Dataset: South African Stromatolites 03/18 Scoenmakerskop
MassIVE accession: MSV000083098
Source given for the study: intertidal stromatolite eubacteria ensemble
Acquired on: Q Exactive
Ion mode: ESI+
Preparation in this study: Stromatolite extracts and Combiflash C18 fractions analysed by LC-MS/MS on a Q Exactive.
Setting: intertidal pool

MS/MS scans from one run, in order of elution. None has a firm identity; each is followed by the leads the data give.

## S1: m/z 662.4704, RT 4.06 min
76.0668 6
87.0444 9 C4H7O2+
89.0598 100 C4H9O2+
133.0859 86 C6H13O3+
163.0728 21
177.0883 20
177.1120 18 C8H17O4+
207.0992 18
208.1013 7
397.4638 6
398.4731 7
407.1453 8
547.3347 9 C24H51O13+
559.6753 7
ID: Likely formula C31H64O13 ([M+NH4]+, ion C31H68NO13+). Confidence 0.70.
Structure candidates for C31H64O13 [M+NH4]+, most likely first: CCCCCCCOCCOCCOCCOCCOCCOCCOCCOCCOCCOCCOCCOCCO, p=19%; CC(CO)OCC(C)OCC(C)OCC(C)OCC(C)OCC(C)OCC(C)OCCOCCOCCOCCOCCO (in silico), p=7%; not listed, p=74%

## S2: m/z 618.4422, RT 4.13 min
87.0443 8 C4H7O2+
89.0599 100 C4H9O2+
99.1168 5 C7H15+
117.0912 10 C6H13O2+
131.0702 3
133.0860 47 C6H13O3+
143.1430 5 C9H19O+
177.1121 18 C8H17O4+
187.1692 11 C11H23O2+
221.1391 2
231.1956 5 C13H27O3+
601.4163 5 C29H61O12+ loss of NH3
ID: Tentatively CCCCCCCOCCOCCOCCOCCOCCOCCOCCOCCOCCOCCOCCO (C29H60O12, [M+NH4]+). Class: Organooxygen compounds. Confidence 0.63.
Structure candidates for C29H60O12 [M+NH4]+, most likely first: CCCCCCCOCCOCCOCCOCCOCCOCCOCCOCCOCCOCCOCCO, p=63%; not listed, p=37%

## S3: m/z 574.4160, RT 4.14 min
87.0442 8 C4H7O2+
89.0598 100 C4H9O2+
99.1169 5 C7H15+
117.0908 5 C6H13O2+
133.0861 53 C6H13O3+
143.1429 6 C9H19O+
161.1180 2
177.1127 14 C8H17O4+
187.1694 11 C11H23O2+
221.1393 3
231.1954 6 C13H27O3+
557.3859 6
574.4188 5 precursor
ID: Tentatively CCCCCCCOCCOCCOCCOCCOCCOCCOCCOCCOCCOCCO (C27H56O11, [M+NH4]+). Class: Organooxygen compounds. Confidence 0.62.
Structure candidates for C27H56O11 [M+NH4]+, most likely first: CCCCCCCOCCOCCOCCOCCOCCOCCOCCOCCOCCOCCO, p=62%; not listed, p=38%

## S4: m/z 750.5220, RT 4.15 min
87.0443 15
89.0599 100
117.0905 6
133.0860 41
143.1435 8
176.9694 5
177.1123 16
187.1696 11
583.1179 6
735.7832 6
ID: Fragments with one fitting formula: 143.1435 C9H19O+, 133.0860 C6H13O3+, 89.0599 C4H9O2+, 87.0443 C4H7O2+. Often a marker: 133.0860 (polyethylene glycol unit), 89.0599 (polyethylene glycol unit); isomers are possible.

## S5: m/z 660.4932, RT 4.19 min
89.0598 100 C4H9O2+
91.9052 7
97.1012 4 C7H13+
107.0703 5 C4H11O3+
111.1168 5 C8H15+
126.8703 4
131.0703 6 C6H11O3+
133.0861 77 C6H13O3+
151.0967 6 C6H15O4+
177.1125 21 C8H17O4+
195.1223 7 C8H19O5+
236.1493 16 C10H22NO5+
239.1490 9 C10H23O6+
283.1761 10 C12H27O7+
325.3018 4
327.2026 8 C14H31O8+
371.2278 8 C16H35O9+
416.2642 5
434.2768 5
444.2923 4
459.2797 12 C20H43O11+
462.3081 9
ID: Likely formula C32H66O12 ([M+NH4]+, ion C32H70NO12+). Class: Organooxygen compounds. Confidence 0.85.

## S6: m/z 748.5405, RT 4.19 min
76.0274 4
87.0443 9 C4H7O2+
89.0598 100 C4H9O2+
117.0814 5
133.0861 66 C6H13O3+
147.1479 5
151.0965 6 C6H15O4+
177.1122 20 C8H17O4+
178.0889 4
195.1236 9 C8H19O5+
239.1489 10 C10H23O6+
327.2005 6 C14H31O8+
371.2254 7
ID: Tentatively CCCCCCCCCCOCCOCCOCCOCCOCCOCCOCCOCCOCCOCCOCCOCCOCCO or a related isomer (C36H74O14, [M+NH4]+). Class: Organooxygen compounds. Confidence 0.50.
Structure candidates for C36H74O14 [M+NH4]+, most likely first: CCCCCCCCCCOCCOCCOCCOCCOCCOCCOCCOCCOCCOCCOCCOCCOCCO, p=39%; not listed, p=61%

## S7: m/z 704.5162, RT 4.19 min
87.0440 5 C4H7O2+
89.0598 100 C4H9O2+
109.0947 5
111.1164 5 C8H15+
133.0860 73 C6H13O3+
151.0960 6 C6H15O4+
160.1451 5
177.1123 19 C8H17O4+
195.1229 9 C8H19O5+
202.7614 5
224.1396 6
238.8373 5
239.1490 7 C10H23O6+
283.1750 10 C12H27O7+
295.8194 6
327.2013 14 C14H31O8+
371.2263 5
398.8931 6
415.2541 6 C18H39O10+
503.3084 9 C22H47O12+
691.5341 6
ID: Best ion formula, uncertain: C34H74NO13+. Class: Organooxygen compounds. Confidence 0.73.
Structure candidates for C34H70O13 [M+NH4]+, most likely first: CCCCCCCCCCOCCOCCOCCOCCOCCOCCOCCOCCOCCOCCOCCOCCO, p=28%; not listed, p=72%

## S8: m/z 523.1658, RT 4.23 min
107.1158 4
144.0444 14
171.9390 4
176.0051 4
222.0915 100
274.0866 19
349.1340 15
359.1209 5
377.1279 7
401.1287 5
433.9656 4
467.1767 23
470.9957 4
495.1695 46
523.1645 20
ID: Tentative formulas, best first: C34H23N2O4+ (76% of fragment height).
